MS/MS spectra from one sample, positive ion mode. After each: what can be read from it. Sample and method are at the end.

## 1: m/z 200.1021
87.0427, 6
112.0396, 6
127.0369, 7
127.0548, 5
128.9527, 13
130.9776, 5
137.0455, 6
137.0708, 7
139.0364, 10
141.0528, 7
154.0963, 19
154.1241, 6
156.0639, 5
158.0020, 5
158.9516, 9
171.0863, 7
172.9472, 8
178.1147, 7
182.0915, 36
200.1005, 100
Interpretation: Losses from the precursor: H2O to 182.0915, CH2O2 to 154.0963. Small ions: 171.0863 C6H11N4O2+, 112.0396 C5H6NO2+. No formula scored well. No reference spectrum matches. RT = 0.5 min

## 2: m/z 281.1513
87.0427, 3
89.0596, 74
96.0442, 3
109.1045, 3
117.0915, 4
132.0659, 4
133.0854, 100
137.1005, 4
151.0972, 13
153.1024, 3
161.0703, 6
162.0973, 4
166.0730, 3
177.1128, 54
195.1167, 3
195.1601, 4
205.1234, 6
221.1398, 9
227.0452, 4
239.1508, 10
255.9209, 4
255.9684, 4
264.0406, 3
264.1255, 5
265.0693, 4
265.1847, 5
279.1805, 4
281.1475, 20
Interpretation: Small ions: 89.0596 C4H9O2+. Possible markers: 89.0596 (polyethylene glycol unit). Tentative formulas, best first: C12H26O5P+ 0.47. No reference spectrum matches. RT = 2.3 min

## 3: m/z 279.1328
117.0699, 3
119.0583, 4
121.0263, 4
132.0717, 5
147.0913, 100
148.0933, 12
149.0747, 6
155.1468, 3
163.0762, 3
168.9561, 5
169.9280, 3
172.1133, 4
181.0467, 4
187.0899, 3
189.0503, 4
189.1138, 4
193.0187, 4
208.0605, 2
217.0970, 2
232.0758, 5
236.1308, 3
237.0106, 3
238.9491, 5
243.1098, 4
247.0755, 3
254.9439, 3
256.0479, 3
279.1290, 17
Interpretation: Losses from the precursor: C5H8O4 to 147.0913. [M+H]+ of C14H18N2O4, probably alpha-ribazole, Cc1cc2ncn(C3OC(CO)C(O)C3O)c2cc1C. This scan alone may not settle the call. Estimated probability 0.73. RT = 2.4 min.
Chance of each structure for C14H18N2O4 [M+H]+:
alpha-ribazole, Cc1cc2ncn(C3OC(CO)C(O)C3O)c2cc1C: 73%
none of these: 27%

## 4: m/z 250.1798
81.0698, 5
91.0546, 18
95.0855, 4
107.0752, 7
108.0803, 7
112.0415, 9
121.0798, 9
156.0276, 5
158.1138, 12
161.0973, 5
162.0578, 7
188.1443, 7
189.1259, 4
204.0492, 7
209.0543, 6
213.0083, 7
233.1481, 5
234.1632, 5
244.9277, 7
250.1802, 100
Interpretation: Likely formula C15H23NO2 ([M+H]+, ion C15H24NO2+). RT = 2.6 min

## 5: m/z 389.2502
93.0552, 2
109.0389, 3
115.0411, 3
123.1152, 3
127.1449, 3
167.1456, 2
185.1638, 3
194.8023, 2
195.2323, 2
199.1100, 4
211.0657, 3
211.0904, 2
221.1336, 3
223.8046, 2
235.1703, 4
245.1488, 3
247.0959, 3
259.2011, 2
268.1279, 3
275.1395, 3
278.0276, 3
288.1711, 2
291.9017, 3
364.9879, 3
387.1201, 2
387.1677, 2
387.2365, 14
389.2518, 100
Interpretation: Small ions: 109.0389 C5H5N2O+, 93.0552 C3H9O3+. No formula scored well. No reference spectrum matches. RT = 3.8 min

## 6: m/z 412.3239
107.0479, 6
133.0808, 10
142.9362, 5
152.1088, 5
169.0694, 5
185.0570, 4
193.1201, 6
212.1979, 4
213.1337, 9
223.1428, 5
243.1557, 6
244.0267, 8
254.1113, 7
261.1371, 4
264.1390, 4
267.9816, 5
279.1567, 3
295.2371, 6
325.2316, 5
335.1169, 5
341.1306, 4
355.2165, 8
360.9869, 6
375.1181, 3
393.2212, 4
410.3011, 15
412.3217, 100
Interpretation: Tentative composition C27H42NO2+. This scan alone may not settle the call. RT = 4.2 min

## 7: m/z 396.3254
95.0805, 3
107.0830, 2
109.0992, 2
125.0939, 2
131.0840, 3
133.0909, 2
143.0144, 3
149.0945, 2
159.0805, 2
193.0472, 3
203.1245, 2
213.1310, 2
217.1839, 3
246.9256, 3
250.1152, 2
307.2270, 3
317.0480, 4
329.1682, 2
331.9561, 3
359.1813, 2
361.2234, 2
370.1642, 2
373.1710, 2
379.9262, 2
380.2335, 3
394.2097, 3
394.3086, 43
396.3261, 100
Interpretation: Tentative composition C27H42NO+. RT = 4.3 min

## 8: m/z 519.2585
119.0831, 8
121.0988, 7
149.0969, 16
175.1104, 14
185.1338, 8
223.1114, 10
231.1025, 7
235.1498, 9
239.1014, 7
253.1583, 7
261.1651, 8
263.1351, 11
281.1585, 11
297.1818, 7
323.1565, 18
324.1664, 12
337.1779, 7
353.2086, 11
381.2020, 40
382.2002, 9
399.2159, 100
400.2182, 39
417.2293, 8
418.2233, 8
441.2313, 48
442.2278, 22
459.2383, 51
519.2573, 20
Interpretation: Losses from the precursor: C2H4O2 to 459.2383. Tentative composition C28H39O9+. This scan alone may not settle the call. RT = 4.7 min

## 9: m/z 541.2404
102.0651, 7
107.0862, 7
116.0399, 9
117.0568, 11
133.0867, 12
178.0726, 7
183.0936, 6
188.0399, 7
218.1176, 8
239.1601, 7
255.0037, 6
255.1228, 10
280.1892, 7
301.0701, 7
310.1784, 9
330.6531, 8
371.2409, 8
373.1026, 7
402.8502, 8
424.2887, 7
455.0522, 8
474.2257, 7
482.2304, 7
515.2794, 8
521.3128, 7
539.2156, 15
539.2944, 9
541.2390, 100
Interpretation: Tentative composition C28H38NaO9+. This ion alone may not settle the call. RT = 4.7 min

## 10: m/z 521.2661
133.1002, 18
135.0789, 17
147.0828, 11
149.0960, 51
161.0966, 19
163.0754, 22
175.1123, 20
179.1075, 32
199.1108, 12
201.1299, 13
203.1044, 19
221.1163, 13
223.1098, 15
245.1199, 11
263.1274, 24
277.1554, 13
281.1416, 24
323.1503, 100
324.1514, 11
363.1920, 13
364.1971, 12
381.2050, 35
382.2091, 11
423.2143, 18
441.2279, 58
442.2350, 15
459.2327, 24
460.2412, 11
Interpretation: Small ions: 133.1002 C10H13+. No formula scored well. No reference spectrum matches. RT = 4.9 min

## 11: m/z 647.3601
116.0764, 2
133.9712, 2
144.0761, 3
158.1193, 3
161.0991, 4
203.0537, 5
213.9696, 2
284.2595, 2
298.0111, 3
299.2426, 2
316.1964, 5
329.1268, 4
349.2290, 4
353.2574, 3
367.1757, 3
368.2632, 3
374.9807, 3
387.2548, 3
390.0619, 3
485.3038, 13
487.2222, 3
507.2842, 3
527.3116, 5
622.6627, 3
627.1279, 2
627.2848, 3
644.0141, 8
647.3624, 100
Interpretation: Losses from the precursor: C6H10O5 to 485.3038. Tentative composition C30H56NaO13+. This ion alone may not settle the call. RT = 5.0 min

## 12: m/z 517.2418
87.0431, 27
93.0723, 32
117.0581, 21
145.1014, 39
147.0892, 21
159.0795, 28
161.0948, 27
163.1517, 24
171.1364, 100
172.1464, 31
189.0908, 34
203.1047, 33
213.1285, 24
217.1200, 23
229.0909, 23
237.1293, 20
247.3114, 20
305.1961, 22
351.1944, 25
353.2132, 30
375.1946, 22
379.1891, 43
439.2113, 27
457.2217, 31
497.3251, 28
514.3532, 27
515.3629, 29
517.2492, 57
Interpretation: Losses from the precursor: C2H4O2 to 457.2217. Small ions: 145.1014 C11H13+, 87.0431 C4H7O2+. No formula scored well. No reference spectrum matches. RT = 5.0 min

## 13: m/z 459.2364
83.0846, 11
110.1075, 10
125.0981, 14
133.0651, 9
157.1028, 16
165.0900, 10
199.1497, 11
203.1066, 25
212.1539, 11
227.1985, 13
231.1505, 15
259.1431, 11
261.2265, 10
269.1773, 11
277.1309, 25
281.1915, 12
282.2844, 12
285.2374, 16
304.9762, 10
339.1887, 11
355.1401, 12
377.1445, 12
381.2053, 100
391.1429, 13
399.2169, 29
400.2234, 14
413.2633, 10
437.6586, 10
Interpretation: Tentative composition C26H35O7+. RT = 5.3 min

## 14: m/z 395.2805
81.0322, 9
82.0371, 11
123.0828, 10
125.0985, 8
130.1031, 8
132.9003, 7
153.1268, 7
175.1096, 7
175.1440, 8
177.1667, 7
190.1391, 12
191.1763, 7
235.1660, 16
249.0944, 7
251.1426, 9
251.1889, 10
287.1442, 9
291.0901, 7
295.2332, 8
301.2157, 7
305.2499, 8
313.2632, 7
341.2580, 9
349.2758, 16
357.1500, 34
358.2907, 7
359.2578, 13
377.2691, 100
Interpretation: Losses from the precursor: H2O to 377.2691, 2 H2O to 359.2578, CH2O2 to 349.2758. No formula scored well. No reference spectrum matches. RT = 5.4 min

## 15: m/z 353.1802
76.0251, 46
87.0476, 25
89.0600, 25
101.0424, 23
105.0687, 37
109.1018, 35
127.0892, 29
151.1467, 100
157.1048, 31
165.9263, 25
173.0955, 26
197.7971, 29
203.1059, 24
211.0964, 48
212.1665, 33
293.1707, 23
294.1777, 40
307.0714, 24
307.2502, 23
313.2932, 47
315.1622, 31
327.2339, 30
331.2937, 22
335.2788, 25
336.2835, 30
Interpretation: Small ions: 109.1018 C8H13+, 89.0600 C4H9O2+. Possible markers: 89.0600 (polyethylene glycol unit). No formula scored well. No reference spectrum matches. RT = 5.8 min

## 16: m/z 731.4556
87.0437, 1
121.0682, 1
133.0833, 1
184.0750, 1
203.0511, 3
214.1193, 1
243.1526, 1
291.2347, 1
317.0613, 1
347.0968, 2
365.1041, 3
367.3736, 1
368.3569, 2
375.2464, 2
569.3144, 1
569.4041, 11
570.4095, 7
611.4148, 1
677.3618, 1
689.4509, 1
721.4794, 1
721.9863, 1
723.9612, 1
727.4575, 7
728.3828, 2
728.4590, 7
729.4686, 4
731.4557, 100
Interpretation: Losses from the precursor: C6H10O5 to 569.4041. Small ions: 87.0437 C4H7O2+. No formula scored well. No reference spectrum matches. RT = 6.5 min

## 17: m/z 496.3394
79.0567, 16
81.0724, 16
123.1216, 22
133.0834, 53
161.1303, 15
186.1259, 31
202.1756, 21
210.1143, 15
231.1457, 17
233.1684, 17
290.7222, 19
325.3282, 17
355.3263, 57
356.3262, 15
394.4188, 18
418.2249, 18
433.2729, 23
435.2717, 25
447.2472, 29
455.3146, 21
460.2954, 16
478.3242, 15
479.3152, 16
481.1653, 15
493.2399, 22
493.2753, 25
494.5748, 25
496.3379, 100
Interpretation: Tentative composition C24H51NO7P+. RT = 6.6 min

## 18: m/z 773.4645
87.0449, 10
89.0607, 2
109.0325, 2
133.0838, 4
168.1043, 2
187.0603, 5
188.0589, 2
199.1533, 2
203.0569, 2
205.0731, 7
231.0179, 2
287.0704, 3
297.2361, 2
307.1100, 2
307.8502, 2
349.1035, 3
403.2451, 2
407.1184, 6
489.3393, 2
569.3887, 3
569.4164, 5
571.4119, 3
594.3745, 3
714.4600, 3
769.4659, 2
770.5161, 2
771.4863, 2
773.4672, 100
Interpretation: No formula scored well. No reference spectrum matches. RT = 6.7 min

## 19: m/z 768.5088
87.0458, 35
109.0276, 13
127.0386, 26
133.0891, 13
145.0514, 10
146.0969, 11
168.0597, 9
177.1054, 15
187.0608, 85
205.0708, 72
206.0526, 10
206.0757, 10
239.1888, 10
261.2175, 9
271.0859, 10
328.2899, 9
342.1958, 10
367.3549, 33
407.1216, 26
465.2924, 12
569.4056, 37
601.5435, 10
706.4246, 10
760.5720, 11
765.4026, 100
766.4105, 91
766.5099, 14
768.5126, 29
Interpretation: Small ions: 146.0969 C10H12N+. No formula scored well. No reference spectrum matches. RT = 6.7 min

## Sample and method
Sample origin: Homo sapiens
Instrument: maXis impact HD
Run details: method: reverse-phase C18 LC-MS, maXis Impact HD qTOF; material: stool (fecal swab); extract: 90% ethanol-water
Data set: American Gut Phase 1 - Metabolomics
